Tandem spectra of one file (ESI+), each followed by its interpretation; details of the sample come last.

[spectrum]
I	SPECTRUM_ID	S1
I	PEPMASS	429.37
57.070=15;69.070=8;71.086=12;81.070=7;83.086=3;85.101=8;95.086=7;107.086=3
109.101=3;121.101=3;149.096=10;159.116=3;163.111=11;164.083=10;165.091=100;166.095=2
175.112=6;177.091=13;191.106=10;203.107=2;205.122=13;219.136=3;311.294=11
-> Low-mass fragments fit 95.086 C7H11+, 85.101 C6H13+, 81.070 C6H9+, 71.086 C5H11+, 69.070 C5H9+, 57.070 C4H9+. Formula: undetermined. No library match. tR 643 s.

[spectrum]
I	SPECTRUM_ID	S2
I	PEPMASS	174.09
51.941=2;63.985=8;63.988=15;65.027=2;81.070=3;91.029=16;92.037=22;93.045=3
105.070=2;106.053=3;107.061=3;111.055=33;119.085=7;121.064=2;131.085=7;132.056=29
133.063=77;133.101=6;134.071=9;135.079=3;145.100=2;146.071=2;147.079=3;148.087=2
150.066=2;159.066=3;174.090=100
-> Low-mass fragments fit 134.071 C7H8N3+, 132.056 C7H6N3+, 131.085 C10H11+, 119.085 C9H11+. Formula: undetermined. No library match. tR 643 s.

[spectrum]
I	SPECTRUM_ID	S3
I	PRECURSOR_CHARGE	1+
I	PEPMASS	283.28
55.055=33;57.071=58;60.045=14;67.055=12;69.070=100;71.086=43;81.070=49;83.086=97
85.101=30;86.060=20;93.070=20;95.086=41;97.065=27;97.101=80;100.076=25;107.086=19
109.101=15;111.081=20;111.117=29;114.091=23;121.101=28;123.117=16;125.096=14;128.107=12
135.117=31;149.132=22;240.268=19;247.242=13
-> Low-mass fragments fit 83.086 C6H11+, 81.070 C6H9+, 71.086 C5H11+, 69.070 C5H9+, 67.055 C5H7+, 60.045 C2H6NO+, 57.071 C4H9+, 55.055 C4H7+. Formula: undetermined. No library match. tR 643 s.

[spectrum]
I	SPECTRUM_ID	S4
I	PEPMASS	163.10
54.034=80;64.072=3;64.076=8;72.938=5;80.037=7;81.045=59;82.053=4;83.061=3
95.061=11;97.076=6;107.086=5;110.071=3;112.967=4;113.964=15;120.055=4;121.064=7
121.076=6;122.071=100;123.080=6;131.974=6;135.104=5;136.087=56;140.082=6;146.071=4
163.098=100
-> Low-mass fragments fit 121.076 C7H9N2+, 95.061 C5H7N2+, 81.045 C4H5N2+, 54.034 C3H4N+. Formula: undetermined. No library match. tR 645 s.

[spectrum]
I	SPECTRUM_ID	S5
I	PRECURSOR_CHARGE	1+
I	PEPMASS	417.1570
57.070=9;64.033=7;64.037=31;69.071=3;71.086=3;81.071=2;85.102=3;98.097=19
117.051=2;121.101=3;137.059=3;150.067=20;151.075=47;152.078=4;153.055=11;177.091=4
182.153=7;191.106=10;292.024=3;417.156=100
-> Low-mass fragments fit 98.097 C6H12N+, 85.102 C6H13+, 81.071 C6H9+, 71.086 C5H11+, 69.071 C5H9+, 57.070 C4H9+. Formula: undetermined. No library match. tR 645 s.

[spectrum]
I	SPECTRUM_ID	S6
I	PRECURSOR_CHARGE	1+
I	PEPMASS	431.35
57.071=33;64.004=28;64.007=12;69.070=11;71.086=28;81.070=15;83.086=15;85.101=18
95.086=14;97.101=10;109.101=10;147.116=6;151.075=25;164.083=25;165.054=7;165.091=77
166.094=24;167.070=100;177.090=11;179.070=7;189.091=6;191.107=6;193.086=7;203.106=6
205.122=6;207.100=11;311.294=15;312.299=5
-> Low-mass fragments fit 109.101 C8H13+, 97.101 C7H13+, 95.086 C7H11+, 85.101 C6H13+, 83.086 C6H11+, 81.070 C6H9+, 71.086 C5H11+, 69.070 C5H9+, 57.071 C4H9+. Formula: undetermined. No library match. tR 645 s.

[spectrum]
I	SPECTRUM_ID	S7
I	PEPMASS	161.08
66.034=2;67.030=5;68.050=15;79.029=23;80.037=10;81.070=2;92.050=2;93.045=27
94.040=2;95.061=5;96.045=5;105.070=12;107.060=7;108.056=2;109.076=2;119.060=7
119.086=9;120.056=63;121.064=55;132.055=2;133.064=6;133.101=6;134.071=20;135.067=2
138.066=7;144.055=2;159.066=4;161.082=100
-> Low-mass fragments fit 107.060 C6H7N2+, 96.045 C5H6NO+, 95.061 C5H7N2+, 93.045 C5H5N2+, 79.029 C4H3N2+, 68.050 C4H6N+, 67.030 C3H3N2+. Formula: undetermined. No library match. tR 645 s.

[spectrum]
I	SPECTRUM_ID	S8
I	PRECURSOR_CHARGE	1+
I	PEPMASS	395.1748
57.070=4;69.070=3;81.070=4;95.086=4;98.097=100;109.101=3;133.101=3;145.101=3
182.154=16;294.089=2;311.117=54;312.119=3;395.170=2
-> Low-mass fragments fit 98.097 C6H12N+. Formula: undetermined. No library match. tR 646 s.

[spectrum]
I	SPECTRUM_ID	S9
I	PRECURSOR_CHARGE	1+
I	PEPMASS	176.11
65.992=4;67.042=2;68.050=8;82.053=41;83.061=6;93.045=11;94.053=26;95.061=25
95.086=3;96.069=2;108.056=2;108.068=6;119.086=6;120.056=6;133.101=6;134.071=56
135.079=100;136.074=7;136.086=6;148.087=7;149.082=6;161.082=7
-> Formula: undetermined. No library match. tR 646 s.

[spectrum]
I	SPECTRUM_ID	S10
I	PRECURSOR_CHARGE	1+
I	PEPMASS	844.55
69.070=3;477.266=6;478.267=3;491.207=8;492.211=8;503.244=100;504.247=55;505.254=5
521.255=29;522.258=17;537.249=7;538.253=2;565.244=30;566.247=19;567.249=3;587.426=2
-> Best ion formula, uncertain: C53H71N4O5+. The selected precursor is its M+1 isotope peak. tR 647 s.

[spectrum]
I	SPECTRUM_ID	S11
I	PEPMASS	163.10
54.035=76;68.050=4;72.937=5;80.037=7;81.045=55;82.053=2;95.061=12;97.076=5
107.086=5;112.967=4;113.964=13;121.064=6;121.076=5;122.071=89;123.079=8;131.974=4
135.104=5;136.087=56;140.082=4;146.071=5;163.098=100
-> Low-mass fragments fit 107.086 C8H11+, 95.061 C5H7N2+, 81.045 C4H5N2+, 54.035 C3H4N+. Formula: undetermined. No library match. tR 648 s.

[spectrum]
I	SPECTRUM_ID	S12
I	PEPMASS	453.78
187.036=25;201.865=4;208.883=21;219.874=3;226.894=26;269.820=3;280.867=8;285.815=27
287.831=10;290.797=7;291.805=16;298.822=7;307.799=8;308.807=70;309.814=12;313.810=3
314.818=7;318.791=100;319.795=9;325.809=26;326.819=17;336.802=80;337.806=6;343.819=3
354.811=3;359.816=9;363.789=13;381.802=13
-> Likely inorganic or metal-containing ion. tR 648 s.

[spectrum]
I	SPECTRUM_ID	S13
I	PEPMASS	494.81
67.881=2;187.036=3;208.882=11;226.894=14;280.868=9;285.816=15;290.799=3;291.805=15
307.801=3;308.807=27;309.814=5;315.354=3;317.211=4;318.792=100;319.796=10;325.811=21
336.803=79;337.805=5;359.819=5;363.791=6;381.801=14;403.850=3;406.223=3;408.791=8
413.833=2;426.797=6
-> Likely inorganic or metal-containing ion. tR 648 s.

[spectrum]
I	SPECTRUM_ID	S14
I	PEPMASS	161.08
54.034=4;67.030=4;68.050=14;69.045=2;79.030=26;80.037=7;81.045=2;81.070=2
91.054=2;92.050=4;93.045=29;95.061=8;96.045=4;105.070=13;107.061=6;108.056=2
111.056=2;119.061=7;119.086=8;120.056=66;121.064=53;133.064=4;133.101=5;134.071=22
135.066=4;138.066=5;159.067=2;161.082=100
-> Low-mass fragments fit 107.061 C6H7N2+, 96.045 C5H6NO+, 95.061 C5H7N2+, 93.045 C5H5N2+, 92.050 C6H6N+, 79.030 C4H3N2+, 68.050 C4H6N+, 67.030 C3H3N2+, 54.034 C3H4N+. Formula: undetermined. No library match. tR 649 s.

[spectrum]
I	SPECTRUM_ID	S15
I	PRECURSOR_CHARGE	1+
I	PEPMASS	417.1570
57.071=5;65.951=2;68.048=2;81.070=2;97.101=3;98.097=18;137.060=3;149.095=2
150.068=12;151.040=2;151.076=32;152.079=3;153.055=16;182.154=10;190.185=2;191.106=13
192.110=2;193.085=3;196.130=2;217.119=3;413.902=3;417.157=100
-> Low-mass fragments fit 153.055 C8H9O3+, 98.097 C6H12N+, 97.101 C7H13+, 81.070 C6H9+, 57.071 C4H9+. Formula: undetermined. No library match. tR 649 s.

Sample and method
Species: Euphorbiaceae
Acquired on: Q-Exactive Plus
Preparation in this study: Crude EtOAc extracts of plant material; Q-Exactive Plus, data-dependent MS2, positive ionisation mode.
Run details: material: plant crude extract; setting: New Caledonia; extract: ethyl acetate; method: Q-Exactive Plus, ddMS2, positive mode
Data set: New Caledonian Euphorbiaceae part1
MassIVE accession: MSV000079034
